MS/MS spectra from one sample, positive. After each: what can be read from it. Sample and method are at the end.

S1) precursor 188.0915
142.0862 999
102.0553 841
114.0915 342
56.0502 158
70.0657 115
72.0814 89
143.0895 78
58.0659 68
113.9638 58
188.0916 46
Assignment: Neutral losses: CH2O2 to 142.0862, C2H2O3 to 114.0915, C5H8O4 to 56.0502. Peaks explained: 142.0862 C7H12NO2+, 114.0915 C6H12NO+, 102.0553 C4H8NO2+, 56.0502 C3H6N+. Ion C8H14NO4+, likely [M+H]+ of C8H13NO4; structure open. RT 0.8 min.

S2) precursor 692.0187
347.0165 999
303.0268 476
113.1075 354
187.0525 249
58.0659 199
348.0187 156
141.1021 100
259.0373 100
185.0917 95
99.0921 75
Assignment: Small ions: 141.1021 C7H13N2O+, 113.1075 C6H13N2+, 99.0921 C5H11N2+. RT 0.3 min.

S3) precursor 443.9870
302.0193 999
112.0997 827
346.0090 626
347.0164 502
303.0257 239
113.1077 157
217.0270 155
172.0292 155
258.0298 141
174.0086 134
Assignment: Small ions: 113.1077 C6H13N2+. RT 0.3 min.

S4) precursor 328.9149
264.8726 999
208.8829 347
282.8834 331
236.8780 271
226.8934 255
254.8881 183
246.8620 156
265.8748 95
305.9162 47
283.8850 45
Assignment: Likely inorganic or metal-containing ion. RT 1.2 min.

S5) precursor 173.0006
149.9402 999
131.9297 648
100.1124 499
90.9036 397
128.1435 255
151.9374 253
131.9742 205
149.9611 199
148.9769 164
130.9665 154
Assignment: Likely inorganic or metal-containing ion. RT 4.3 min.

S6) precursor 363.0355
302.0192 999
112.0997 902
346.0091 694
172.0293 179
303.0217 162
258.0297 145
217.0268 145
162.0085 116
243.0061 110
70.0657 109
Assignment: Neutral losses: NH3 to 346.0091. Ranked ion formulas (unconfirmed): C13H13N2NaO7P+ (score 0.70, explains 78%); C10H17KN2O8P+ (score 0.26, explains 81%). The first would be C13H13N2O7P as [M+Na]+. If C13H13N2NaO7P+: main product ions: 346.0091 C13H10NNaO7P+, 302.0192 C12H10NNaO5P+. RT 0.3 min.

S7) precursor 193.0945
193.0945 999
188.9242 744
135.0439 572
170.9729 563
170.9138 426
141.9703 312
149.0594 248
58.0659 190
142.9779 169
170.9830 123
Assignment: No annotation. RT 1.1 min.

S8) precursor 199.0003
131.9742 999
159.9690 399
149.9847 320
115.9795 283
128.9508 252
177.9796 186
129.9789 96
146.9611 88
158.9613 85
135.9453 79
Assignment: Likely inorganic or metal-containing ion. RT 3.6 min.

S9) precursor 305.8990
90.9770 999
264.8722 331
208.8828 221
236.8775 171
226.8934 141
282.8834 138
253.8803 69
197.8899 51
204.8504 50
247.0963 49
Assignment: Likely inorganic or metal-containing ion. RT 3.4 min.

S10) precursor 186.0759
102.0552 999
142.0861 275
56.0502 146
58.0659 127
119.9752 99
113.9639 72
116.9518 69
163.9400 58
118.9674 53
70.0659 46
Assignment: Neutral losses: CO2 to 142.0861. Ion formula probably C8H12NO4+. This ion alone may not settle the call. RT 0.6 min.

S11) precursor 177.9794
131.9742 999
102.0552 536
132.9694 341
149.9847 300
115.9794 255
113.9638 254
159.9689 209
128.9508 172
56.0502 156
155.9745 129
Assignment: Likely inorganic or metal-containing ion. RT 1.0 min.

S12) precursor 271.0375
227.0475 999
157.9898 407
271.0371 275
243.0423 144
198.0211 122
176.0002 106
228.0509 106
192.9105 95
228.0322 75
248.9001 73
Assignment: Neutral losses: CO to 243.0423, CO2 to 227.0475. RT 0.9 min.

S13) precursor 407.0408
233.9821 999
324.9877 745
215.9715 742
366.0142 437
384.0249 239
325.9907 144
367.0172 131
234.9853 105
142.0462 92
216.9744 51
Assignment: Likely inorganic or metal-containing ion. RT 4.2 min.

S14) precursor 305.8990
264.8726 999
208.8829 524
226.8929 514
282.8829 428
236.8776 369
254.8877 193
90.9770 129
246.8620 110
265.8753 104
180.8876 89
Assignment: Likely inorganic or metal-containing ion. RT 1.3 min.

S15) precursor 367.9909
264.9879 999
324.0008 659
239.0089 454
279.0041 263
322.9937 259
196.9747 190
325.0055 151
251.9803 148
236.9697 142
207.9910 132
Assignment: Likely metal adduct ion. A better scan would help confirm this. RT 1.2 min.

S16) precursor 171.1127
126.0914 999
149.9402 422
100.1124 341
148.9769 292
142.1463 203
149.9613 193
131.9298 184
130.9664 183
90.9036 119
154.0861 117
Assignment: Neutral losses: NH3 to 154.0861, CH3NO to 126.0914. Fragments: 126.0914 C7H12NO+, 100.1124 C6H14N+. [M+H]+ of C8H14N2O2; best candidate, uncertain: Levetiracetam, CCC(C(N)=O)N1CCCC1=O. RT 1.6 min.

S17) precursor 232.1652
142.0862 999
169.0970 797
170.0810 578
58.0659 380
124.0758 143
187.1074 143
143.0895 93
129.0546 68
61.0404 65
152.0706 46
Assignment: Neutral losses: C2H7N to 187.1074. Small ions: 142.0862 C7H12NO2+, 129.0546 C6H9O3+. Ranked ion formulas (unconfirmed): C10H22N3O3+ (score 0.20, explains 51%). RT 0.4 min.

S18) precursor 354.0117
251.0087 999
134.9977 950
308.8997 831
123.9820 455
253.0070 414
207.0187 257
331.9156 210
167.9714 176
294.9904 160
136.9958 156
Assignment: Likely iron adduct ion: FeC10H15N2O7Na+. RT 0.4 min.

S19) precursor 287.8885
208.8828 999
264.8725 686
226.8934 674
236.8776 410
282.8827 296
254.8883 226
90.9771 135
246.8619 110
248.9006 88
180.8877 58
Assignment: Likely inorganic or metal-containing ion. RT 1.9 min.

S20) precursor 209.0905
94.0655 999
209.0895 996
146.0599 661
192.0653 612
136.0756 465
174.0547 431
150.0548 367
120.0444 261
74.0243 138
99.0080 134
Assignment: Neutral losses: NH3 to 192.0653, H2O + NH3 to 174.0547. Small ions: 150.0548 C8H8NO2+, 146.0599 C9H8NO+, 136.0756 C8H10NO+, 99.0080 C4H3O3+, 94.0655 C6H8N+. Commonly read as 136.0756 (tyrosine immonium), though other structures fit. RT 0.5 min.

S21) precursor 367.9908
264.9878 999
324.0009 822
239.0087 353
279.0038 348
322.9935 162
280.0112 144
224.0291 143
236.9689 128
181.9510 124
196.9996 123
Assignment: Likely metal adduct ion. RT 1.7 min.

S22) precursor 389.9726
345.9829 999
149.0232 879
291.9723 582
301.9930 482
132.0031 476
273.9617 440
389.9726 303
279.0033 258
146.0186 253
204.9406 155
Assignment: Neutral losses: CO2 to 345.9829. Small ions: 149.0232 C8H5O3+. Commonly read as 149.0232 (phthalate), though other structures fit. RT 0.3 min.

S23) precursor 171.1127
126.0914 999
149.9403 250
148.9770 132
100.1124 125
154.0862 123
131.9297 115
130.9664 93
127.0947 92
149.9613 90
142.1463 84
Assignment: Neutral losses: NH3 to 154.0862, CH3NO to 126.0914. Fragments: 154.0862 C8H12NO2+, 126.0914 C7H12NO+, 100.1124 C6H14N+. [M+H]+ of C8H14N2O2; best candidate, uncertain: Levetiracetam, CCC(C(N)=O)N1CCCC1=O. RT 1.2 min.
Candidates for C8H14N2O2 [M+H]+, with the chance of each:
  57% Levetiracetam, CCC(C(N)=O)N1CCCC1=O
  8% N-(1-amino-1-oxopropan-2-yl)-3-methylbut-2-enamide, CC(C)=CC(=O)NC(C)C(N)=O
  3% N-(1-amino-1-oxopropan-2-yl)cyclobutanecarboxamide, CC(NC(=O)C1CCC1)C(N)=O
  32% not listed

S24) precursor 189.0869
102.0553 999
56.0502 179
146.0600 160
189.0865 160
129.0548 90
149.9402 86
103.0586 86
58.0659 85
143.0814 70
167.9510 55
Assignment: The ion is C7H13N2O4+. Likely class: Carboxylic acids and derivatives. A better scan would help confirm this. RT 1.1 min.

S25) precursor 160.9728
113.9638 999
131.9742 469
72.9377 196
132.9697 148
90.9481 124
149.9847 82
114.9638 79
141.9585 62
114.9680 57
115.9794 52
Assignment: Likely inorganic or metal-containing ion. RT 4.1 min.

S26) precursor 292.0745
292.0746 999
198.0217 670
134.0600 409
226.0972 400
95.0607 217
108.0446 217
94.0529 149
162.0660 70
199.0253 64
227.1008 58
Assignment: Peaks explained: 226.0972 C13H12N3O+, 198.0217 C8H8NO3S+, 162.0660 C8H8N3O+, 134.0600 C8H8NO+, 108.0446 C6H6NO+, 95.0607 C5H7N2+. [M+H]+ of C13H13N3O3S, probably CC(=O)Nc1ccc(S(=O)(=O)Nc2ccccn2)cc1. RT 2.4 min.
Candidates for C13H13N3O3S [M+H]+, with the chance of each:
  82% CC(=O)Nc1ccc(S(=O)(=O)Nc2ccccn2)cc1
  18% not listed

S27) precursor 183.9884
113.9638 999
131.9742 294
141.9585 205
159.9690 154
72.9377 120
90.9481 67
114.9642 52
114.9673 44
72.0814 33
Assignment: Likely inorganic or metal-containing ion. RT 3.4 min.

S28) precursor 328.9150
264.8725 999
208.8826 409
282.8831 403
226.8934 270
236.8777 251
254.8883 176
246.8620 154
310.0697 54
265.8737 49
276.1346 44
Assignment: Likely inorganic or metal-containing ion. RT 2.5 min.

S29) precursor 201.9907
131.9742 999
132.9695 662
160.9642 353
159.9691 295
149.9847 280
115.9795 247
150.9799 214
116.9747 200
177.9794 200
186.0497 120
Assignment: Likely inorganic or metal-containing ion. RT 3.7 min.

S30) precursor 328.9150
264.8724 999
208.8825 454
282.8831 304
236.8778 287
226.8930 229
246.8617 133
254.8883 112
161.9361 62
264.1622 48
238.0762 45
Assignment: Likely inorganic or metal-containing ion. RT 1.8 min.

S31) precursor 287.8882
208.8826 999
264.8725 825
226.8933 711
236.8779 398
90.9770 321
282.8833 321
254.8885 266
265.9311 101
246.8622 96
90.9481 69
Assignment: Likely inorganic or metal-containing ion. RT 2.4 min.

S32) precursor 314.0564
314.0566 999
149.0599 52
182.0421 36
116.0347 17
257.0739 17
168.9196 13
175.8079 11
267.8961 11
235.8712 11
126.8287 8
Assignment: The ion is C13H13N3NaO3S+. This ion alone may not settle the call. RT 2.4 min.

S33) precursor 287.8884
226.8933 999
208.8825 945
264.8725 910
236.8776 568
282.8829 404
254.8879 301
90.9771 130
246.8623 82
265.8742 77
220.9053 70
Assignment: Likely inorganic or metal-containing ion. RT 1.5 min.

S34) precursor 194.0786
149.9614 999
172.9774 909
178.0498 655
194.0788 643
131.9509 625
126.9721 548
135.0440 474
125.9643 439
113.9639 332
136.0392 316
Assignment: Small ions: 136.0392 C7H6NO2+. RT 2.0 min.

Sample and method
Source: Homo sapiens
Instrument: Q Exactive
Material: blood plasma
Project: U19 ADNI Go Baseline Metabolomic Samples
Tags: plasma
Accession: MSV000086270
